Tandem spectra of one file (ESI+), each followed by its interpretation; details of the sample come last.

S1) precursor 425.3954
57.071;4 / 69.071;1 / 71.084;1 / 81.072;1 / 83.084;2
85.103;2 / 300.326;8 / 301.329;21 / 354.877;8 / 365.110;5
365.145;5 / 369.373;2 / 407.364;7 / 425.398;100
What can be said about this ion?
Low-mass fragments fit 83.084 C6H11+, 71.084 C5H11+. No confident formula. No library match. Eluted at 579 s.

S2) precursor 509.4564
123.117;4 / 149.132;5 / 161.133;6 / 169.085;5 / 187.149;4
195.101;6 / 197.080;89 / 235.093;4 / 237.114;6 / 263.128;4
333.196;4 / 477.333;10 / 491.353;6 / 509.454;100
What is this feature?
Candidate ion formulas, none certain: C32H61O4+ (68% of fragment height). Top candidate: [M+H]+ of C32H60O4. Assuming C32H61O4+: fragment formulas: 195.101 C11H15O3+, 169.085 C9H13O3+, 161.133 C12H17+, 149.132 C11H17+, 123.117 C9H15+. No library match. Eluted at 597 s.

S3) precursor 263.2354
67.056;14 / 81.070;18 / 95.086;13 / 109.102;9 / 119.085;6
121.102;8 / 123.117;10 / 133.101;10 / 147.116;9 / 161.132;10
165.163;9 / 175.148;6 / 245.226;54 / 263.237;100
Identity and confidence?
Ion formula C18H31O+; adduct and structure open. Likely class: Fatty Acyls. Estimated probability 1.00. Eluted at 627 s.
Peak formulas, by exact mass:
- 263.237 = C18H31O+ (precursor)
- 245.226 = C18H29+ (loss of H2O)
- 175.148 = C13H19+ (loss of C5H12O)
- 165.163 = C12H21+ (loss of C6H10O)
- 161.132 = C12H17+ (loss of C6H14O)
- 147.116 = C11H15+ (loss of C7H16O)
- 133.101 = C10H13+ (loss of C8H18O)
- 123.117 = C9H15+ (loss of C9H16O)
- 121.102 = C9H13+ (loss of C9H18O)
- 119.085 = C9H11+ (loss of C9H20O)
- 109.102 = C8H13+ (loss of C10H18O)
- 95.086 = C7H11+ (loss of C11H20O)
- 81.070 = C6H9+ (loss of C12H22O)

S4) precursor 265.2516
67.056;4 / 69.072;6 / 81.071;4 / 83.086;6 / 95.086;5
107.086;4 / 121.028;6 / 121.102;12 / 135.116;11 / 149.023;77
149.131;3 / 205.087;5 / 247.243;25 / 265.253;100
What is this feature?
Ion formula C18H33O+; adduct and structure open. Eluted at 637 s.

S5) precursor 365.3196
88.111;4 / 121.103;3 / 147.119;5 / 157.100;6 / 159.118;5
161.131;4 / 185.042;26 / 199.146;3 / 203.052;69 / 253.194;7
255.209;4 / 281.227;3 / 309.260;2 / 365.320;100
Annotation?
Tentative composition C27H41+. This ion alone may not settle the call. Eluted at 568 s.

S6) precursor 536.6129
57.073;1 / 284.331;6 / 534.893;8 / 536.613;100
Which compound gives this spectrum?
Ion formula C37H78N+; adduct and structure open. Eluted at 628 s.

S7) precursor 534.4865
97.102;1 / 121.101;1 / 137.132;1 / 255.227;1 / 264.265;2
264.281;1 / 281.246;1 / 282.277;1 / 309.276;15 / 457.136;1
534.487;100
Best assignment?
Candidate ion formulas, none certain: C34H64NO3+ (73% of fragment height). Top candidate: [M+H]+ of C34H63NO3. Assuming C34H64NO3+: fragments: 309.276 C20H37O2+, 282.277 C18H36NO+, 281.246 C18H33O2+, 137.132 C10H17+, 121.101 C9H13+. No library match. Eluted at 576 s.

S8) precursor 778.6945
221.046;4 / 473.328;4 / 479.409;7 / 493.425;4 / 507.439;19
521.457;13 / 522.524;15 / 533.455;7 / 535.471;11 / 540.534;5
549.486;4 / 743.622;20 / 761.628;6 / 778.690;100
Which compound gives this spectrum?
Ion formula C48H92NO6+; adduct and structure open. Likely class: Glycerolipids. Estimated probability 1.00. Eluted at 585 s.
Peak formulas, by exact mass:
- 778.690 = C48H92NO6+ (precursor)
- 549.486 = C35H65O4+
- 540.534 = C34H70NO3+
- 535.471 = C34H63O4+
- 533.455 = C34H61O4+
- 522.524 = C34H68NO2+
- 521.457 = C33H61O4+
- 507.439 = C32H59O4+
- 493.425 = C31H57O4+
- 479.409 = C30H55O4+

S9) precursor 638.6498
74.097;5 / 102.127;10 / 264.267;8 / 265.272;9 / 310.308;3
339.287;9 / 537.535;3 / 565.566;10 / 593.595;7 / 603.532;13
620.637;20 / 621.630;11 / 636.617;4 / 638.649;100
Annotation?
Neutral losses: H2O to 620.637. Low-mass fragments fit 102.127 C6H16N+, 74.097 C4H12N+. No confident formula. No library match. Eluted at 533 s.

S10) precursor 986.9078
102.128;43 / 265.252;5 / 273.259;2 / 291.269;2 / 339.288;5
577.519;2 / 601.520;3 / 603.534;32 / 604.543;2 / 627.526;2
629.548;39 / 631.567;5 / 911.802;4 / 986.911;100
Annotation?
Tentative composition C63H120NO6+. Estimated probability 0.56. Eluted at 639 s.
Peak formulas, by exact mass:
- 986.911 = C63H120NO6+ (precursor)
- 631.567 = C41H75O4+
- 629.548 = C41H73O4+
- 603.534 = C39H71O4+
- 601.520 = C39H69O4+
- 577.519 = C37H69O4+
- 339.288 = C21H39O3+
- 291.269 = C20H35O+
- 273.259 = C20H33+
- 265.252 = C18H33O+

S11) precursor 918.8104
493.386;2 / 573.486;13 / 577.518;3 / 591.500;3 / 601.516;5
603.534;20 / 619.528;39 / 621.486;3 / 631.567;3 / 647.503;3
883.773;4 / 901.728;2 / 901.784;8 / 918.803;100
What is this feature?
Tentative composition C57H108NO7+. Eluted at 591 s.
Peak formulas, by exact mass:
- 918.803 = C57H108NO7+ (precursor)
- 901.784 = C57H105O7+ (loss of NH3)
- 883.773 = C57H103O6+ (loss of H2O + NH3)
- 631.567 = C41H75O4+
- 619.528 = C39H71O5+
- 603.534 = C39H71O4+
- 601.516 = C39H69O4+
- 591.500 = C37H67O5+
- 577.518 = C37H69O4+
- 573.486 = C37H65O4+
- 493.386 = C30H53O5+

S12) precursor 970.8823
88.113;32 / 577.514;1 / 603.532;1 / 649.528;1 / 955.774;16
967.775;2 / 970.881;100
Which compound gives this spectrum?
Tentative composition C62H116NO6+. Estimated probability 0.76. Eluted at 632 s.
Peak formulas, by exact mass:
- 970.881 = C62H116NO6+ (precursor)
- 603.532 = C39H71O4+
- 577.514 = C37H69O4+

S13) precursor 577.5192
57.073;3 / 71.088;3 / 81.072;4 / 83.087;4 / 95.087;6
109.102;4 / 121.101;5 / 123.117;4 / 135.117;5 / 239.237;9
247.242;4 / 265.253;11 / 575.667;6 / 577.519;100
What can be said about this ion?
Tentative composition C37H69O4+. Eluted at 635 s.
Peak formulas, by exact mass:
- 577.519 = C37H69O4+ (precursor)
- 265.253 = C18H33O+
- 247.242 = C18H31+
- 239.237 = C16H31O+
- 135.117 = C10H15+
- 123.117 = C9H15+
- 121.101 = C9H13+
- 109.102 = C8H13+

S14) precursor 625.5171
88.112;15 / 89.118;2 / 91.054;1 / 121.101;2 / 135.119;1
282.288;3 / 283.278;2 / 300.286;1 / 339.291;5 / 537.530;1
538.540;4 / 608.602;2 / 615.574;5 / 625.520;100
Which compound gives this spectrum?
Tentative composition C41H69O4+. A better scan would help confirm this. Eluted at 551 s.

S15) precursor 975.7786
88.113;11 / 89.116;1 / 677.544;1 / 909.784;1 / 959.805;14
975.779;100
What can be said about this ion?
Ion formula C61H108KO6+; adduct and structure open. This ion alone may not settle the call. Eluted at 647 s.

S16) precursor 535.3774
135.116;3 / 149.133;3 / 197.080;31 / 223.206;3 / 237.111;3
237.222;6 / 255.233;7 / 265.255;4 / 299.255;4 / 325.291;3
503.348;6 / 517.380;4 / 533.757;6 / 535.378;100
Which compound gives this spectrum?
Neutral losses: CH4O to 503.348. Low-mass fragments fit 149.133 C11H17+. Candidate ion formulas, none certain: C35H51O4+ (61% of fragment height). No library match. Eluted at 600 s.

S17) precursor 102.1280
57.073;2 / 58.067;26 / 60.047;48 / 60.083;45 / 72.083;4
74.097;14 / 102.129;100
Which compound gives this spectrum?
Tentative composition C6H16N+. Much of the strong signal is not assigned to this ion. Eluted at 594 s.

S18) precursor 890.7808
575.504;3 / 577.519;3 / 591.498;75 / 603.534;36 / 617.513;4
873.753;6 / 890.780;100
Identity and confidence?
Tentative composition C55H104NO7+. Eluted at 575 s.
Peak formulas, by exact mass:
- 890.780 = C55H104NO7+ (precursor)
- 873.753 = C55H101O7+ (loss of NH3)
- 617.513 = C39H69O5+
- 603.534 = C39H71O4+
- 591.498 = C37H67O5+
- 577.519 = C37H69O4+

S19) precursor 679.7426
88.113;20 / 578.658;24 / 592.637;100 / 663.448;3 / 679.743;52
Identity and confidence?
Low-mass fragments fit 88.113 C5H14N+. Candidate ion formulas, none certain: C45H95N2O+ (83% of fragment height). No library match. Eluted at 577 s.

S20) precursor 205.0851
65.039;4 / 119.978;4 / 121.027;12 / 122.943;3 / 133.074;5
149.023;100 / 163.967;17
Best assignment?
[M+H-H2O]+ of C12H14O4; probably Monobutyl phthalate, CCCCOC(=O)c1ccccc1C(=O)O or a near isomer. Likely class: Benzene and substituted derivatives. Estimated probability 0.82. Eluted at 538 s.
Peak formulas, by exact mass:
- 149.023 = C8H5O3+ (loss of C4H8)
- 121.027 = C7H5O2+ (loss of C5H8O)
Structure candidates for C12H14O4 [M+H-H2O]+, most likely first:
- Monobutyl phthalate, CCCCOC(=O)c1ccccc1C(=O)O 0.39
- something else 0.61

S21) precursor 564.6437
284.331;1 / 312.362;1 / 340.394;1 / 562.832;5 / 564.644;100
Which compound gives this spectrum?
Ion formula C39H82N+; adduct and structure open. Eluted at 648 s.

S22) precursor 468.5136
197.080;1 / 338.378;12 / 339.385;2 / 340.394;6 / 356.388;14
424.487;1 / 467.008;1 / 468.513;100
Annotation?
Ion C31H66NO+, likely [M]+ of C31H66NO; structure open. Estimated probability 0.85. Eluted at 600 s.
Peak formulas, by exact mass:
- 468.513 = C31H66NO+ (precursor)
- 424.487 = C29H62N+ (loss of C2H4O)
- 356.388 = C23H50NO+ (loss of C8H16)
- 340.394 = C23H50N+ (loss of C8H16O)
- 338.378 = C23H48N+ (loss of C8H18O)

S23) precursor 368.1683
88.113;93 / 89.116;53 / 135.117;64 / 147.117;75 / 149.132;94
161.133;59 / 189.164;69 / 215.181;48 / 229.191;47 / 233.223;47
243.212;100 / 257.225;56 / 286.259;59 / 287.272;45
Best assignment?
Low-mass fragments fit 161.133 C12H17+, 149.132 C11H17+, 147.117 C11H15+, 135.117 C10H15+, 88.113 C5H14N+. No confident formula. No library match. Eluted at 658 s.

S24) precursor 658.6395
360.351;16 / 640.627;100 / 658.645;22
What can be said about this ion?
Likely inorganic or metal-containing ion. A better scan would help confirm this. Estimated probability 0.78. Eluted at 556 s.

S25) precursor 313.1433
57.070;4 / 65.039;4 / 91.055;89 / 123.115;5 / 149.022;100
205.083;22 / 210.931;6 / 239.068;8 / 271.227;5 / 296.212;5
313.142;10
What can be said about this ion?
[M+H]+ of C19H20O4; probably Benzyl butyl phthalate, CCCCOC(=O)c1ccccc1C(=O)OCc1ccccc1 or a near isomer. A better scan would help confirm this. Estimated probability 0.84. Eluted at 543 s.
Peak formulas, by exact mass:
- 313.142 = C19H21O4+ (precursor)
- 149.022 = C8H5O3+ (loss of C11H16O)
- 91.055 = C7H7+
Structure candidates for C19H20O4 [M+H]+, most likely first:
- Benzyl butyl phthalate, CCCCOC(=O)c1ccccc1C(=O)OCc1ccccc1 0.84
- something else 0.16

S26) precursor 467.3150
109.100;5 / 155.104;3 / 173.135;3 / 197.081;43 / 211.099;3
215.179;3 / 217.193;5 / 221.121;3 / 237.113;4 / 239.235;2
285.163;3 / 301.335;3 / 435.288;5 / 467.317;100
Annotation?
Tentative composition C30H43O4+. Estimated probability 0.54. Eluted at 600 s.
Peak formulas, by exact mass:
- 467.317 = C30H43O4+ (precursor)
- 435.288 = C29H39O3+ (loss of CH4O)
- 239.235 = C16H31O+
- 237.113 = C13H17O4+
- 215.179 = C16H23+
- 197.081 = C10H13O4+

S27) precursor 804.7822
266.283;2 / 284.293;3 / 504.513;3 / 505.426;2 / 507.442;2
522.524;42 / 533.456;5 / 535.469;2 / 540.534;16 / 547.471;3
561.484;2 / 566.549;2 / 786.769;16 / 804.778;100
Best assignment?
Tentative composition C52H102NO4+. Estimated probability 0.53. Eluted at 588 s.
Peak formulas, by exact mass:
- 804.778 = C52H102NO4+ (precursor)
- 786.769 = C52H100NO3+ (loss of H2O)
- 540.534 = C34H70NO3+
- 535.469 = C34H63O4+
- 522.524 = C34H68NO2+
- 507.442 = C32H59O4+
- 504.513 = C34H66NO+
- 284.293 = C18H38NO+
Structure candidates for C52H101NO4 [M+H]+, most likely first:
- CCCCCCCCC=CCCCCCCCC(=O)OCC(NC(=O)CCCCCCCCCCCCCCC)C(O)CCCCCCCCCCCCCCC (in silico) 0.14
- something else 0.86

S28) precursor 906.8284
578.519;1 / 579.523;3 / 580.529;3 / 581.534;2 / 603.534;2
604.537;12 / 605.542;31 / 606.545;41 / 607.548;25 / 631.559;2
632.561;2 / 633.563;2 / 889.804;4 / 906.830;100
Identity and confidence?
Neutral losses: NH3 to 889.804. No confident formula. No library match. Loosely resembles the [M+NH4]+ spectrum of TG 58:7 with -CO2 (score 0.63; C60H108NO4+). Eluted at 639 s.

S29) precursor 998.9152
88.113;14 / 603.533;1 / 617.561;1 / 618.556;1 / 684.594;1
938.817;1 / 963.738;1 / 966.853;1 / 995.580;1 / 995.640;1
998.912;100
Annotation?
Tentative composition C64H120NO6+. A better scan would help confirm this. Estimated probability 0.79. Eluted at 644 s.
Peak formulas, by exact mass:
- 998.912 = C64H120NO6+ (precursor)
- 684.594 = C44H78NO4+
- 603.533 = C39H71O4+

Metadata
Species: Homo sapiens
Dose: 200 uM
Treatment: oleic acid
Method: QTOF positive mode
Strain: Huh7 Lok cell line
Medium: delipidated serum DMEM
Material: cells
Time: 24 h
Genotype: GCKR knockdown
Study: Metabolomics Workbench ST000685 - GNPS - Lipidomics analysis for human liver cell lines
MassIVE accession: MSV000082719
